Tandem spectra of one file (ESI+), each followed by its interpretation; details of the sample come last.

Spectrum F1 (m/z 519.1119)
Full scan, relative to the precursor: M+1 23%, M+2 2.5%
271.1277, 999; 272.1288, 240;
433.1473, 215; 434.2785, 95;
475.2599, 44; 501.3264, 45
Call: Best ion formula, uncertain: C24H23O13+. A better scan would help confirm this. Some main peaks are unassigned, so the spectrum may be mixed. It comes off at 3012 s. CE 35.

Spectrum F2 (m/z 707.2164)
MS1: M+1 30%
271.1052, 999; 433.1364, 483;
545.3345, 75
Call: Best ion formula, uncertain: C33H39O17+. A better scan would help confirm this. Some main peaks are unassigned, so the spectrum may be mixed. It comes off at 3013 s. CE 35.

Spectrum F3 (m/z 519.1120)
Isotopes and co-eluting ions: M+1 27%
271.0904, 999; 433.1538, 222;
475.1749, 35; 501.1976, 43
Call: Best ion formula, uncertain: C24H23O13+. A better scan would help confirm this. Some main peaks are unassigned, so the spectrum may be mixed. It comes off at 3014 s. CE 35.

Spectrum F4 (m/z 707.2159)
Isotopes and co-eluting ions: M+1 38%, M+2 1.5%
271.1396, 999 <C10H23O8+>; 433.1508, 523 <C22H25O9+>;
545.2545, 78
Call: Best ion formula, uncertain: C33H39O17+. A better scan would help confirm this. It comes off at 3014 s. CE 35.

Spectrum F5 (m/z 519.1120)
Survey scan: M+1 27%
271.1121, 999 <C20H15O+>; 272.1461, 235;
433.1380, 217; 434.2487, 73;
475.1740, 42; 501.2851, 56
Call: Best ion formula, uncertain: C24H23O13+. A better scan would help confirm this. It comes off at 3015 s. CE 35.
Ranked candidates: O=C(O)CC(=O)OCC1OC(Oc2cc(O)c3c(=O)cc(-c4ccc(O)cc4)oc3c2)C(O)C(O)C1O as [M+H]+: 0.13; Malonylgenistin, O=C(O)CC(=O)OCC1OC(Oc2cc(O)c3c(=O)c(-c4ccc(O)cc4)coc3c2)C(O)C(O)C1O as [M+H]+: 0.07; Pelargonidin 3-O-(6-O-malonyl-glucoside), O=C(O)CC(=O)OCC1OC(Oc2cc3c(O)cc(O)cc3[o+]c2-c2ccc(O)cc2)C(O)C(O)C1O as [M]+: 0.07; other: 0.73

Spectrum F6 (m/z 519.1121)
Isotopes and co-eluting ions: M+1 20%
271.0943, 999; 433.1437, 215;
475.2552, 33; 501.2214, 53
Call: Best ion formula, uncertain: C24H23O13+. A better scan would help confirm this. It comes off at 3016 s. CE 35.

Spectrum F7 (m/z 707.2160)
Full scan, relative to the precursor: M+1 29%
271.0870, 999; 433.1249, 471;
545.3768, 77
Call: Best ion formula, uncertain: C33H39O17+. A better scan would help confirm this. Some main peaks are unassigned, so the spectrum may be mixed. It comes off at 3016 s. CE 35.

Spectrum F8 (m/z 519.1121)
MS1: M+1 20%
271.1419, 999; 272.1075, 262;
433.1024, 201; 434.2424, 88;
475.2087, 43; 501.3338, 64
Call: Best ion formula, uncertain: C24H23O13+. A better scan would help confirm this. Some main peaks are unassigned, so the spectrum may be mixed. It comes off at 3016 s. CE 35.

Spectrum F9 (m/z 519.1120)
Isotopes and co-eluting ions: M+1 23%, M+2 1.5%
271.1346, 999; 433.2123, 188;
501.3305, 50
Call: Best ion formula, uncertain: C24H23O13+. A better scan would help confirm this. It comes off at 3018 s. CE 35.

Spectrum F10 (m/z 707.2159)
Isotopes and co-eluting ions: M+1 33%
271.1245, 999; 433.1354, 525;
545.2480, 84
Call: Best ion formula, uncertain: C33H39O17+. A better scan would help confirm this. Some main peaks are unassigned, so the spectrum may be mixed. It comes off at 3018 s. CE 35.

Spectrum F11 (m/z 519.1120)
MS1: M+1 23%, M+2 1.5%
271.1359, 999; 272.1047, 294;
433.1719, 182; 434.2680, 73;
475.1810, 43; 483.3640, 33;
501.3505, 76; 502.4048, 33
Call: Best ion formula, uncertain: C24H23O13+. A better scan would help confirm this. Some main peaks are unassigned, so the spectrum may be mixed. It comes off at 3018 s. CE 35.

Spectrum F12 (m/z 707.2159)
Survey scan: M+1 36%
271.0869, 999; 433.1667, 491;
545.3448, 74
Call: Best ion formula, uncertain: C33H39O17+. A better scan would help confirm this. Some main peaks are unassigned, so the spectrum may be mixed. It comes off at 3019 s. CE 35.

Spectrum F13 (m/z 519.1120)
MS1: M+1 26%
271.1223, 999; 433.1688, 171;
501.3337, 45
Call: Best ion formula, uncertain: C24H23O13+. A better scan would help confirm this. Some main peaks are unassigned, so the spectrum may be mixed. It comes off at 3019 s. CE 35.

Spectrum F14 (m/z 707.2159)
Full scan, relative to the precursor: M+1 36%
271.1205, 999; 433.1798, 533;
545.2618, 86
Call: Best ion formula, uncertain: C33H39O17+. A better scan would help confirm this. Some main peaks are unassigned, so the spectrum may be mixed. It comes off at 3020 s. CE 35.

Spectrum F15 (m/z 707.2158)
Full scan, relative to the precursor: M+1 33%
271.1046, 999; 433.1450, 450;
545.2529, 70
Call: Best ion formula, uncertain: C33H39O17+. A better scan would help confirm this. It comes off at 3021 s. CE 35.

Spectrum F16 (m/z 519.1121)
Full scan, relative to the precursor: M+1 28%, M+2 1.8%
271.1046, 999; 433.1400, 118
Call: Best ion formula, uncertain: C24H23O13+. A better scan would help confirm this. It comes off at 3021 s. CE 35.

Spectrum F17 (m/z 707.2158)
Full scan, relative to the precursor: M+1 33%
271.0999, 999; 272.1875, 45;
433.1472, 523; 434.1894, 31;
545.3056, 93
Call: Best ion formula, uncertain: C33H39O17+. A better scan would help confirm this. It comes off at 3022 s. CE 35.

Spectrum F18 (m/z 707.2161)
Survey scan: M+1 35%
271.1035, 999 <C9H19O9+>; 433.1595, 482;
545.2892, 82
Call: Best ion formula, uncertain: C33H39O17+. A better scan would help confirm this. It comes off at 3023 s. CE 35.

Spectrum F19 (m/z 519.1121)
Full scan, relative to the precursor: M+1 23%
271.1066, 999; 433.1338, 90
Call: Best ion formula, uncertain: C24H23O13+. A better scan would help confirm this. Some main peaks are unassigned, so the spectrum may be mixed. It comes off at 3023 s. CE 35.

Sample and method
Listed for the study as a whole: Petroselinum crispum, blank sample
Acquired on: LTQ-FT (Thermo Fisher Scientific)
Run details: treatment: cultivation shelf grown, 15N labeled; organism: Petroselinum crispum; cultivar: Paramount; tissue: root
Title: LC-MS analysis of parsley
Accession: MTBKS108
